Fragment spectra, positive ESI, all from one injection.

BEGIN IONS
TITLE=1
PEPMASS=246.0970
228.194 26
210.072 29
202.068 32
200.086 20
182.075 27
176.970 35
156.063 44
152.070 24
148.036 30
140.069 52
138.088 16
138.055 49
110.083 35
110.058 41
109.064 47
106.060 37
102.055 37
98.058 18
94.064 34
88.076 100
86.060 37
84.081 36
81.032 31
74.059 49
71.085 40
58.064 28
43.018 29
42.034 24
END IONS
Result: Tentative composition C10H16NO6+. Retention time: 2154 s.

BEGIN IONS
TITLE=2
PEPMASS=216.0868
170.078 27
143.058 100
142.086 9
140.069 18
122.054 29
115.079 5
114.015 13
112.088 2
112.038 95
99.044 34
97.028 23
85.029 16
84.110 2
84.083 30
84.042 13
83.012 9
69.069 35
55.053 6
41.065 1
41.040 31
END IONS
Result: Tentative composition C9H14NO5+. Retention time: 2202 s.

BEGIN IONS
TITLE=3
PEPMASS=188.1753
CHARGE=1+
188.174 3 precursor
170.084 4
160.097 2
146.083 2
143.104 13
126.050 1
117.057 3
115.038 7
113.021 7
112.109 4
109.060 3
102.054 4
101.072 4 C4H9N2O+ loss of C5H13N
100.075 75 C5H10NO+ loss of C4H12N2
97.027 2
96.045 4
86.095 5
86.059 11 C4H8NO+ loss of C5H14N2
85.028 4
84.047 3
81.031 5
72.081 100 C4H10N+ loss of C5H12N2O
72.043 5 C3H6NO+ loss of C6H16N2
71.047 2
58.064 8 C3H8N+ loss of C6H14N2O
57.033 5 C3H5O+ loss of C6H17N3
44.050 15 C2H6N+ loss of C7H16N2O
END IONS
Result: [M+H]+ of C9H21N3O; best candidate, uncertain: N1-Acetylspermidine, CC(=O)NCCCNCCCCN. Class: Carboximidic acids and derivatives. Estimated probability 0.69. Retention time: 2209 s.
Structure candidates for C9H21N3O [M+H]+, most likely first: N1-Acetylspermidine, CC(=O)NCCCNCCCCN (0.69); none of these (0.31)

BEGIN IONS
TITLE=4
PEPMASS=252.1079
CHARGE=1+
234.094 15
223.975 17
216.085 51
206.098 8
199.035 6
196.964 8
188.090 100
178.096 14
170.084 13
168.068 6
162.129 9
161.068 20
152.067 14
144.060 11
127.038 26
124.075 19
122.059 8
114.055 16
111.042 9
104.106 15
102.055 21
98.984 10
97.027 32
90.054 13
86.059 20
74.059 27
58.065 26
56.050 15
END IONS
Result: Likely formula C9H17NO7 ([M+H]+, ion C9H18NO7+). Retention time: 2192 s.

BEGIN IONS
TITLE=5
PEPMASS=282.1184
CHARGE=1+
265.156 20
246.097 64 C10H16NO6+ loss of 2 H2O
228.086 50 C10H14NO5+ loss of 3 H2O
202.071 24 C8H12NO5+ loss of C2H8O3
200.090 45
184.071 16
182.080 15
168.069 14
161.069 28
156.063 14
144.065 100 C6H10NO3+ loss of C4H10O5
143.057 17
140.067 27
132.065 32 C5H10NO3+ loss of C5H10O5
120.065 79 C4H10NO3+ loss of C6H10O5
112.039 23 C5H6NO2+ loss of C5H14O6
103.039 28 C4H7O3+ loss of C6H13NO5
102.056 61 C4H8NO2+ loss of C6H12O6
100.038 18
98.061 36 C5H8NO+ loss of C5H12O7
97.029 84
94.064 21
88.037 27
82.028 16 C4H4NO+
74.061 53
69.035 17
57.035 15
56.050 18 C3H6N+
END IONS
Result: Tentative composition C10H20NO8+. A better scan would help confirm this. Estimated probability 0.88. Retention time: 2179 s.

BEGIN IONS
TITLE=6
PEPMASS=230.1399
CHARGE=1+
230.139 100 precursor
195.160 7
190.095 7
189.111 10
184.098 2
149.082 7 C7H9N4+ loss of C5H7N
148.085 2
127.998 1
124.123 1
124.087 18 C6H10N3+ loss of C6H6N2
123.119 8
113.986 2
112.967 4
110.978 3
109.076 5 C6H9N2+ loss of C6H7N3
84.953 4
83.060 4 C4H7N2+ loss of C8H9N3
82.946 6
70.092 1
70.065 9 C4H8N+ loss of C8H8N4
69.951 7
62.059 1
58.066 6 C3H8N+ loss of C9H8N4
57.071 7 C4H9+ loss of C8H7N5
44.070 1
44.050 8 C2H6N+ loss of C10H10N4
42.049 1
42.034 6 C2H4N+ loss of C10H12N4
END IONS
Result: Ion formula C12H16N5+; adduct and structure open. Class: Diazines. A better scan would help confirm this. Estimated probability 0.92. Retention time: 2171 s.

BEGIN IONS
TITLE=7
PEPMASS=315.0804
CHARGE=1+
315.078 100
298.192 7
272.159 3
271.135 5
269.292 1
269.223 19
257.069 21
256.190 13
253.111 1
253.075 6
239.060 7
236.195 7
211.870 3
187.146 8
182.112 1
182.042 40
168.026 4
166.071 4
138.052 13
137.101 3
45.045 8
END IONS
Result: Likely EDTA, O=C(O)CN(CCN(CC(=O)O)CC(=O)O)CC(=O)O (C10H16N2O8, [M+Na]+). Retention time: 2160 s.

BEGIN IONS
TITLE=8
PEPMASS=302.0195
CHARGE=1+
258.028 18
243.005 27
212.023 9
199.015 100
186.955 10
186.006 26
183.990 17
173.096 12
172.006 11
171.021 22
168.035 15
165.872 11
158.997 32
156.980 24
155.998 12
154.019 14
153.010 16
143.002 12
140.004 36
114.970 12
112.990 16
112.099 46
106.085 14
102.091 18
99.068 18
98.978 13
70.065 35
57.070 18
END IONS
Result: By mass alone: 70.065 C4H8N+, 57.070 C4H9+. Retention time: 2186 s.

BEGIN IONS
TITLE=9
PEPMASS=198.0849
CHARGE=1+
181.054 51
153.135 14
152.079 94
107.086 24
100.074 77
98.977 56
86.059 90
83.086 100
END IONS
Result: Tentative composition C6H13N3NaO3+. Retention time: 2205 s.

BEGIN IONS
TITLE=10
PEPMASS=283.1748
247.101 4
236.084 11
229.090 3
225.075 14
218.101 5
177.087 30
164.973 2
163.069 8
145.063 3
135.114 16
133.088 21
132.067 15
109.097 1
95.086 14 C7H11+ loss of C5H16O7
89.118 2
89.060 30 C4H9O2+ (*CCOCCO)
81.070 6 C6H9+
73.039 22
70.072 3
57.033 11 C3H5O+
45.062 2
45.034 100 C2H5O+
END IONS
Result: Likely Hexaethylene glycol, OCCOCCOCCOCCOCCOCCO (C12H26O7, [M+H]+). Class: Organooxygen compounds. A better scan would help confirm this. Estimated probability 0.71. Retention time: 2190 s.
Structure candidates for C12H26O7 [M+H]+, most likely first: Hexaethylene glycol, OCCOCCOCCOCCOCCOCCO (0.71); none of these (0.29)

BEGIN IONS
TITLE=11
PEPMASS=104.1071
104.105 43
60.081 100 C3H10N+ protonated trimethylamine
58.095 1
58.066 25
END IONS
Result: C5H14NO, seen as [M]+; assigned to Choline, C[N+](C)(C)CCO. Class: Organonitrogen compounds. Estimated probability 0.93. Retention time: 2155 s.
Structure candidates for C5H14NO [M]+, most likely first: Choline, C[N+](C)(C)CCO (0.93); none of these (0.07)

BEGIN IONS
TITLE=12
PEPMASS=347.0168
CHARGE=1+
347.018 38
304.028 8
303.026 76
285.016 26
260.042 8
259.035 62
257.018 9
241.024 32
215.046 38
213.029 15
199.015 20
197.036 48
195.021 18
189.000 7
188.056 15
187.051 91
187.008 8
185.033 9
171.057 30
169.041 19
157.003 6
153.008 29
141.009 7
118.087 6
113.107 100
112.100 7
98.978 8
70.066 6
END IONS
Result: Precursor loses CO2 to 303.026. By mass alone: 118.087 C5H12NO2+, 113.107 C6H13N2+, 70.066 C4H8N+. Tentative formulas, best first: C9H14N2NaO7P2+ (score 0.14, explains 89%). Retention time: 2182 s.

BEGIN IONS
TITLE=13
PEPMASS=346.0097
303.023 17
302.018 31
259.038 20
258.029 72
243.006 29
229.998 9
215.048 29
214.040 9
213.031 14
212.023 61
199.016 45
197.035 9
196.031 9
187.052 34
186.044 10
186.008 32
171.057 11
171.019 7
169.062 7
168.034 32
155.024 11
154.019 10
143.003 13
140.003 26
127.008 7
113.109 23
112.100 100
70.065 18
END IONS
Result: Precursor loses CO2 to 302.018. By mass alone: 70.065 C4H8N+. Retention time: 2183 s.

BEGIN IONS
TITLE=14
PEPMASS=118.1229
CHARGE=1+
118.122 23 precursor
100.112 26 C6H14N+ loss of H2O
98.095 1
90.090 1
74.097 11 C4H12N+ loss of C2H4O
72.081 45 C4H10N+ loss of C2H6O
60.044 1
59.073 100
58.913 1
58.065 75 C3H8N+ loss of C3H8O
55.054 3
46.066 7 C2H8N+ loss of C4H8O
45.034 20 C2H5O+ loss of C4H11N
44.050 51 C2H6N+ loss of C4H10O
42.034 1
END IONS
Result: Likely N,N-Diethylethanolamine, CCN(CC)CCO (C6H15NO, [M+H]+). Class: Organonitrogen compounds. Estimated probability 0.80. Retention time: 2195 s.
Structure candidates for C6H15NO [M+H]+, most likely first: N,N-Diethylethanolamine, CCN(CC)CCO (0.80); none of these (0.20)

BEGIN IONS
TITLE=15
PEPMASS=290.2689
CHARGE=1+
290.268 100 precursor
272.250 5
248.149 4
244.028 2
243.751 2
242.247 84 C15H32NO+ loss of CH4O2
228.072 8
212.234 5
206.134 3
167.028 2
155.007 9
151.074 7
146.080 2
132.077 7
128.945 4
124.076 3
122.080 13
118.087 8 C5H12NO2+ loss of C11H24O
86.060 12 C4H8NO+
84.959 3
74.060 10 C3H8NO+
69.051 5
58.065 8 C3H8N+
57.070 7 C4H9+
57.054 2
56.049 12 C3H6N+
45.034 5 C2H5O+
43.054 9 C3H7+
END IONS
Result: Likely formula C16H35NO3 ([M+H]+, ion C16H36NO3+). Class: Organonitrogen compounds. Estimated probability 0.73. Retention time: 2180 s.
Structure candidates for C16H35NO3 [M+H]+, most likely first: N,N-bis(2-hydroxyethyl)dodecan-1-amine oxide, CCCCCCCCCCCC[N+]([O-])(CCO)CCO (0.37); none of these (0.63)

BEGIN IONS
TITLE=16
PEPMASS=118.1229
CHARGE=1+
118.121 12 precursor
100.112 22 C6H14N+ loss of H2O
90.091 3
74.097 11 C4H12N+ loss of C2H4O
72.081 53 C4H10N+ loss of C2H6O
59.073 100
58.065 91 C3H8N+ loss of C3H8O
46.066 7 C2H8N+ loss of C4H8O
45.034 25 C2H5O+ loss of C4H11N
44.050 42 C2H6N+ loss of C4H10O
42.034 2
END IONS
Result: Likely N,N-Diethylethanolamine, CCN(CC)CCO (C6H15NO, [M+H]+). Class: Organonitrogen compounds. Estimated probability 0.80. Retention time: 2159 s.
Structure candidates for C6H15NO [M+H]+, most likely first: N,N-Diethylethanolamine, CCN(CC)CCO (0.80); none of these (0.20)

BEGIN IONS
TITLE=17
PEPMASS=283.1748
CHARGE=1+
247.093 4
238.186 2
229.087 4
227.079 3
219.103 9
217.091 3
205.885 5
203.073 3
187.078 5
177.087 20
166.057 4
145.066 8
144.058 8
140.070 5
133.085 17
121.097 2
111.115 2
100.045 3
99.063 9
89.060 94 C4H9O2+ (*CCOCCO)
84.043 4
80.948 7
74.060 13
73.041 5
72.083 8
56.056 4
45.034 100 C2H5O+
43.018 10 C2H3O+
END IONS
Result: Likely Hexaethylene glycol, OCCOCCOCCOCCOCCOCCO (C12H26O7, [M+H]+). Class: Organooxygen compounds. A better scan would help confirm this. Estimated probability 0.81. Retention time: 2170 s.
Structure candidates for C12H26O7 [M+H]+, most likely first: Hexaethylene glycol, OCCOCCOCCOCCOCCOCCO (0.81); none of these (0.19)

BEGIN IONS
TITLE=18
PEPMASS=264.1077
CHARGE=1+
246.100 30
202.069 17
200.089 24
198.072 18
161.069 22
156.061 22
152.069 33
144.063 100
143.058 17
140.071 21 C7H10NO2+ loss of C3H8O5
138.053 37
136.076 17 C8H10NO+ loss of C2H8O6
132.067 40
120.066 38 C4H10NO3+ loss of C6H8O4
116.070 19 C5H10NO2+ loss of C5H8O5
112.075 22 C6H10NO+ loss of C4H8O6
104.072 19
102.054 69 C4H8NO2+ loss of C6H10O5
99.043 26 C5H7O2+ loss of C5H11NO5
98.060 98 C5H8NO+ loss of C5H10O6
86.060 31 C4H8NO+ loss of C6H10O6
85.029 28 C4H5O2+ loss of C6H13NO5
84.045 25 C4H6NO+ loss of C6H12O6
83.050 22
74.060 68 C3H8NO+ loss of C7H10O6
69.034 27 C4H5O+ loss of C6H13NO6
47.013 22 CH3O2+
43.019 29
END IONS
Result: Ion formula C10H18NO7+; adduct and structure open. Estimated probability 0.99. Retention time: 2174 s.

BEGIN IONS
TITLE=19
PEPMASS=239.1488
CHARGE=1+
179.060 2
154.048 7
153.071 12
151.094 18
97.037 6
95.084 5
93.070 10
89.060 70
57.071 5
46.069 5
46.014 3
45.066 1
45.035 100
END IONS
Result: Ion formula C10H23O6+; adduct and structure open. A better scan would help confirm this. Retention time: 2157 s.

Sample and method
Sample origin: Homo sapiens
MS platform: 6545 Q-TOF LC/MS
Dose: 8 uL injection
Data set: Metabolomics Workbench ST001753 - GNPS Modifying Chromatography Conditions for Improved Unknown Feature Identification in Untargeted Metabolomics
Tags: GNPS
